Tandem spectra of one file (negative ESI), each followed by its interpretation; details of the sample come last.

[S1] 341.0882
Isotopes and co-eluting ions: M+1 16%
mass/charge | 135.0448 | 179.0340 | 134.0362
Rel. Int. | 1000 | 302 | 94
Likely Caffeic acid 3-glucoside, O=C(O)C=Cc1ccc(O)c(OC2OC(CO)C(O)C(O)C2O)c1 or a close isomer (C15H18O9, [M-H]-). Eluted at 3.1 min. Collision energy 30.
Peak assignments: 179.0340: C9H7O4- | 135.0448: C8H7O2-
Candidates for C15H18O9 [M-H]-, with the chance of each: Glucocaffeic acid, O=C(O)C=Cc1ccc(OC2OC(CO)C(O)C(O)C2O)c(O)c1 10% | Caffeic acid hexoside, O=C(C=Cc1ccc(O)c(O)c1)OC1OC(CO)C(O)C(O)C1O 10% | Caffeic acid 3-glucoside, O=C(O)C=Cc1ccc(O)c(OC2OC(CO)C(O)C(O)C2O)c1 6% | other 74%

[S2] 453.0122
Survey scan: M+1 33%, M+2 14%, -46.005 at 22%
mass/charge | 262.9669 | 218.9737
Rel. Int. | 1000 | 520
Reads as inorganic or metal-containing ion. Eluted at 3.1 min. Collision energy 30.

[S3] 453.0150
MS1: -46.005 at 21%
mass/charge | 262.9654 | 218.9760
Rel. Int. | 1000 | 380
Reads as inorganic or metal-containing ion. Eluted at 3.1 min. Collision energy 30.

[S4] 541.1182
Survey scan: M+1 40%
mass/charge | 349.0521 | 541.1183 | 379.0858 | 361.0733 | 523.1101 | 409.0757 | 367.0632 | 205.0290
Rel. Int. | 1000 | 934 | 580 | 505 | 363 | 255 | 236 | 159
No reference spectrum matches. Tentative formulas, best first: C17H26N4O14P- 0.32. Mass differences fit C5H8O4 to 409.0757. Eluted at 3.0 min. Collision energy 30.

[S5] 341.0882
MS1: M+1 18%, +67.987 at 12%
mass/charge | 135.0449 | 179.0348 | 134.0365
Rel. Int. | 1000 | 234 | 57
Likely Caffeic acid 3-glucoside, O=C(O)C=Cc1ccc(O)c(OC2OC(CO)C(O)C(O)C2O)c1 or a close isomer (C15H18O9, [M-H]-). Eluted at 3.0 min. Collision energy 30.
Peak assignments: 179.0348: C9H7O4- | 135.0449: C8H7O2-
Candidates for C15H18O9 [M-H]-, with the chance of each: Glucocaffeic acid, O=C(O)C=Cc1ccc(OC2OC(CO)C(O)C(O)C2O)c(O)c1 10% | Caffeic acid hexoside, O=C(C=Cc1ccc(O)c(O)c1)OC1OC(CO)C(O)C(O)C1O 10% | Caffeic acid 3-glucoside, O=C(O)C=Cc1ccc(O)c(OC2OC(CO)C(O)C(O)C2O)c1 6% | other 74%

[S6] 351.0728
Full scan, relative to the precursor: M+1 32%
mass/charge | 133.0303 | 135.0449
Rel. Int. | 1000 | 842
Tentatively Chlorogenoquinone (Not validated), O=C(C=CC1=CC(=O)C(=O)C=C1)OC1CC(O)(C(=O)O)CC(O)C1O or a related isomer (C16H16O9, [M-H]-). This scan alone may not settle the call. Eluted at 3.1 min. Collision energy 30.
Peak assignments: 135.0449: C8H7O2- | 133.0303: C8H5O2-
Candidates for C16H16O9 [M-H]-, with the chance of each: Chlorogenoquinone (Not validated), O=C(C=CC1=CC(=O)C(=O)C=C1)OC1CC(O)(C(=O)O)CC(O)C1O 39% | other 61%

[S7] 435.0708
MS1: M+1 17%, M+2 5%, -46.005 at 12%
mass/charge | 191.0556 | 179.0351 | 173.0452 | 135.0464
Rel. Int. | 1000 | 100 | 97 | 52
Ion formula probably C17H20ClO11-. This ion alone may not settle the call. Eluted at 3.2 min. Collision energy 30.
Peak assignments: 191.0556: C7H11O6- | 179.0351: C9H7O4- | 173.0452: C7H9O5-

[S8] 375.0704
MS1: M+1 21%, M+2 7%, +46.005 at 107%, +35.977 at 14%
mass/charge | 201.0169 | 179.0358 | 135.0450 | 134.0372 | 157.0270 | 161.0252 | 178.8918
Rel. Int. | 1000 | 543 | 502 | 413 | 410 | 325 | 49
[M+Na-2H]- of C16H18O9, probably Chlorogenic Acid, O=C(C=Cc1ccc(O)c(O)c1)OC1CC(O)(C(=O)O)CC(O)C1O. This ion alone may not settle the call. Eluted at 3.1 min. Collision energy 30.
Peak assignments: 201.0169: C9H6NaO4- | 157.0270: C8H6NaO2- | 135.0450: C8H7O2- | 134.0372: C8H6O2-•

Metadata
Source: Ipomoea batatas
MS platform: Shimadzu LCMS-9030
Sample: extract: 80% methanol; material: leaves; strain: Atacama; method: reversed-phase C18, negative mode, Shimadzu LCMS-9030 qTOF; sample source: leaves Biological Replication; chromatography: Reversed phase; Shim pack Velox C18 (100 x 2.1 mm, 2.7 um)
Data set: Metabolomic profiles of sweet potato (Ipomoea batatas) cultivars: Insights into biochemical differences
